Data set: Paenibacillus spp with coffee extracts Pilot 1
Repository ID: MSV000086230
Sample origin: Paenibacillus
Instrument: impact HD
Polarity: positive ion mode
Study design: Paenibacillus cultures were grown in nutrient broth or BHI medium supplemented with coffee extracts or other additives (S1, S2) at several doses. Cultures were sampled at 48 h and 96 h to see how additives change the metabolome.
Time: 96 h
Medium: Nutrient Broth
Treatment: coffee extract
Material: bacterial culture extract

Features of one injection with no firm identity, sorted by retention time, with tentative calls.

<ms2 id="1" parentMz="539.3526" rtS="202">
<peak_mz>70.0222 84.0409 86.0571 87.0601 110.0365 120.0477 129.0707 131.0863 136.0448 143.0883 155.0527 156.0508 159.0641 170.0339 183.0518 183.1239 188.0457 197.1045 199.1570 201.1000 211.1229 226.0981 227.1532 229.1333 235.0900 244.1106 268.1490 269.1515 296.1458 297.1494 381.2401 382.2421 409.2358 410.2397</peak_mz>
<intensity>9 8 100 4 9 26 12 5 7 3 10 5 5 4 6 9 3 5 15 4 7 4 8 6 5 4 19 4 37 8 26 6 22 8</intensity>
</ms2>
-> By mass alone: 131.0863 C10H11+.

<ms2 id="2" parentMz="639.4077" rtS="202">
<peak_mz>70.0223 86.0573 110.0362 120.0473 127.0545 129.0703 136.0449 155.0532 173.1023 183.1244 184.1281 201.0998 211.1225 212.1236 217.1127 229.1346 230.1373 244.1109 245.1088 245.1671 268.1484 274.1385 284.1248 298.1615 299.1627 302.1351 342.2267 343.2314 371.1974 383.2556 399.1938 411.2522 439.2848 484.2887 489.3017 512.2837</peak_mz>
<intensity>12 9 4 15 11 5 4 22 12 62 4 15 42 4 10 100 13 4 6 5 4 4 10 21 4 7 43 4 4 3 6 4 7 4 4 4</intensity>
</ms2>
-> By mass alone: 127.0545 C10H7+.

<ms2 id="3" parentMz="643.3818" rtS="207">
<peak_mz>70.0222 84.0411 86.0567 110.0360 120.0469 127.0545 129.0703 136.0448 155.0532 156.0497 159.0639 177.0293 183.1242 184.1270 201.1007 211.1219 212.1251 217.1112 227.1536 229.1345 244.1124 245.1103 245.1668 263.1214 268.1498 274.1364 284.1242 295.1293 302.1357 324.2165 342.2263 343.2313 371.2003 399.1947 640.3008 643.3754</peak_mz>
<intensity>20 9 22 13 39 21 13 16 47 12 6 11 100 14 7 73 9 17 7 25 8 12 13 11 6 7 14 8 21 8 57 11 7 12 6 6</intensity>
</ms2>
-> By mass alone: 127.0545 C10H7+.

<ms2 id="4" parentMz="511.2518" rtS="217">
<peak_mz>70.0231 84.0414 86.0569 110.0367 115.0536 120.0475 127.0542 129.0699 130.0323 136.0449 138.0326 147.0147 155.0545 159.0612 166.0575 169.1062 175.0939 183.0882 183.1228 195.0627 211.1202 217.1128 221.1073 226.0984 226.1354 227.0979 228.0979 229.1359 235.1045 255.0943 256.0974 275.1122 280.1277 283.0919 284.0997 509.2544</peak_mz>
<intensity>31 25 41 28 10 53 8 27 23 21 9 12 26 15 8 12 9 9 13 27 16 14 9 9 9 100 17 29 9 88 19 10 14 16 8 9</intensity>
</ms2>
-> By mass alone: 127.0542 C10H7+, 115.0536 C9H7+.

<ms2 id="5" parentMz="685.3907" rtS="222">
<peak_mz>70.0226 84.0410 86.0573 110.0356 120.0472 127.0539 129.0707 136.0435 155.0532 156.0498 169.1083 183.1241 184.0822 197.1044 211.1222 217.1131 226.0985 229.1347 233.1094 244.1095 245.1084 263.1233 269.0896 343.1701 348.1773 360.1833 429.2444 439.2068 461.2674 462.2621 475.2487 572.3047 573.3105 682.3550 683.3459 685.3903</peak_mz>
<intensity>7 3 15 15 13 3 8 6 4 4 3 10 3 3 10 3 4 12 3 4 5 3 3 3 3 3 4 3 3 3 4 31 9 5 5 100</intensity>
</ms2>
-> By mass alone: 169.1083 C7H13N4O+, 127.0539 C10H7+.

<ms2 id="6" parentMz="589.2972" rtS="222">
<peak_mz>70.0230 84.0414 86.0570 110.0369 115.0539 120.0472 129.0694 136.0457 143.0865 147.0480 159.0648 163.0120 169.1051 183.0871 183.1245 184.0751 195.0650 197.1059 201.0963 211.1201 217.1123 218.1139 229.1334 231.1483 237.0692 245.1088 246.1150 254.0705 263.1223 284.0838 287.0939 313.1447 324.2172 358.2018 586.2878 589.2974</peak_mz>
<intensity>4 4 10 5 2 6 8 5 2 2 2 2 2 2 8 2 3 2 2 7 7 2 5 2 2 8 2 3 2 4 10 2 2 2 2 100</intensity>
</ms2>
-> By mass alone: 115.0539 C9H7+.

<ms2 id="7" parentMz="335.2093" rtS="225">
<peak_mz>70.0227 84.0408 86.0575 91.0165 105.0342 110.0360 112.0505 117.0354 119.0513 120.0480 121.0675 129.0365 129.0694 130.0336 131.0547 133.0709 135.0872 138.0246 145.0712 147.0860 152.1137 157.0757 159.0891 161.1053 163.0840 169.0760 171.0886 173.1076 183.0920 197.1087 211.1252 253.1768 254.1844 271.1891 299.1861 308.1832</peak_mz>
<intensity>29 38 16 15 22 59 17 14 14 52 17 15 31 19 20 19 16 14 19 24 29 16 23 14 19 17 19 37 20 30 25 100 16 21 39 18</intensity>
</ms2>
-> By mass alone: 173.1076 C11H13N2+, 157.0757 C10H9N2+, 112.0505 C4H6N3O+.

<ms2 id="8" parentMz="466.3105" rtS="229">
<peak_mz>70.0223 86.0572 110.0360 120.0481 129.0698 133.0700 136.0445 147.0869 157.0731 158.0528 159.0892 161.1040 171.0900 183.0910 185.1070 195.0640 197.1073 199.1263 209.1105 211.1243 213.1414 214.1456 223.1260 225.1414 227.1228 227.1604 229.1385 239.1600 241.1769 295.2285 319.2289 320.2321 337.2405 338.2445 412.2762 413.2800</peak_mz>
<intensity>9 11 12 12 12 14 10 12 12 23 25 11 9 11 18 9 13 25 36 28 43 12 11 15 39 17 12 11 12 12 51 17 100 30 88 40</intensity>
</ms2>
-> Losses from the precursor: 3 H2O to 412.2762.

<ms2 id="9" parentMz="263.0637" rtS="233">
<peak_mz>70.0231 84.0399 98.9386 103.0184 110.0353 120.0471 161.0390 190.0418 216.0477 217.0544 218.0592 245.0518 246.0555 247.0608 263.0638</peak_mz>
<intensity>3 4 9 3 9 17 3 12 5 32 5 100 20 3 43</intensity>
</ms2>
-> Losses from the precursor: H2O to 245.0518. Ranked ion formulas (unconfirmed): C13H9F2N2O2+, score 0.41.

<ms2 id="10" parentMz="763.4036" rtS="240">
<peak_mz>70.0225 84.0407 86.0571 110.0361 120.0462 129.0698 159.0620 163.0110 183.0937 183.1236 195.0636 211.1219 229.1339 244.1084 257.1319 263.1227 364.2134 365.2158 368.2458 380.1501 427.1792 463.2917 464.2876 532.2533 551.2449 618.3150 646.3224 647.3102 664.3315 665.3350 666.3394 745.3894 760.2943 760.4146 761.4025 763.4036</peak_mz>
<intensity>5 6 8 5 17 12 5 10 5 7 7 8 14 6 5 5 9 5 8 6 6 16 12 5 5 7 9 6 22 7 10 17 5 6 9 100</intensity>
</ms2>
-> Losses from the precursor: H2O to 745.3894.

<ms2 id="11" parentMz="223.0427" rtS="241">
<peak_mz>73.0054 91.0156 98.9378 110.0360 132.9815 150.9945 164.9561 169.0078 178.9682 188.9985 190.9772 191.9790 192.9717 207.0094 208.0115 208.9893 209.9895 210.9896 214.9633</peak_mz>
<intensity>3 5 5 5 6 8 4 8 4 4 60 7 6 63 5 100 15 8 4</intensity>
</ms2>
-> Reads as inorganic or metal-containing ion. A better scan would help confirm this.

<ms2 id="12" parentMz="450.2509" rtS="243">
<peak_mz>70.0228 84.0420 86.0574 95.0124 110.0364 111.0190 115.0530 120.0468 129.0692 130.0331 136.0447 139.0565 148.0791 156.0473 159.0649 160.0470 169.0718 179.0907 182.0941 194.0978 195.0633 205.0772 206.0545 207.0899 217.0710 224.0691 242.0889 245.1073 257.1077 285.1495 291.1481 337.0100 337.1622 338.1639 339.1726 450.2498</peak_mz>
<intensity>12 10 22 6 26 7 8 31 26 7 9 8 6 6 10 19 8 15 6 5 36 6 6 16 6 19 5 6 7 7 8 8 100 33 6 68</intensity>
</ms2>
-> By mass alone: 111.0190 C4H3N2O2+, 95.0124 C5H3O2+.

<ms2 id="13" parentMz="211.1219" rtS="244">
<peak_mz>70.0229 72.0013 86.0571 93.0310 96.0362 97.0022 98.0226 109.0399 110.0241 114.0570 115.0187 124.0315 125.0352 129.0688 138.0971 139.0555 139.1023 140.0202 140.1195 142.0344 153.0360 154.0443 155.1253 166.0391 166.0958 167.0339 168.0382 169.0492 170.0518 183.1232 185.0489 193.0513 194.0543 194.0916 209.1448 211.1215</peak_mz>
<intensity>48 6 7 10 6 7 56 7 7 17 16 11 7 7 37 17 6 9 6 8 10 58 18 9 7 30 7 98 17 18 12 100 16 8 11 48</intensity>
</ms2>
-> No annotation.

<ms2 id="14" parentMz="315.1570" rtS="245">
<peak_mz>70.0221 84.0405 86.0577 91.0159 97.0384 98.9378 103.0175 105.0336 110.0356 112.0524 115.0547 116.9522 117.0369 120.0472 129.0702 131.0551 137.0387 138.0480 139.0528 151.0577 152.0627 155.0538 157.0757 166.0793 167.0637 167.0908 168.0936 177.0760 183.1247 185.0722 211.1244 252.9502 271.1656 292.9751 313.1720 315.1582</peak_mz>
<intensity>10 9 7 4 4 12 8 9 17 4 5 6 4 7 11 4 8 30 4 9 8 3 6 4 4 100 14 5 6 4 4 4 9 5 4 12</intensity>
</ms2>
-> By mass alone: 157.0757 C10H9N2+.

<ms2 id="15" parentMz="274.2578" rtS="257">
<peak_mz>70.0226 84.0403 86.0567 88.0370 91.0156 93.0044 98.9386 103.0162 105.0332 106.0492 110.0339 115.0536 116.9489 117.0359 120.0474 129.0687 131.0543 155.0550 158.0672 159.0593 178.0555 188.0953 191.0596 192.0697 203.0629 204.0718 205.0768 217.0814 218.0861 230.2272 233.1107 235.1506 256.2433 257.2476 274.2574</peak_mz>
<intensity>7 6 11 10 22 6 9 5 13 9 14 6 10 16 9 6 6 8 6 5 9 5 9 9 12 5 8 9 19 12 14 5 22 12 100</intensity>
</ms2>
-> Unassigned.
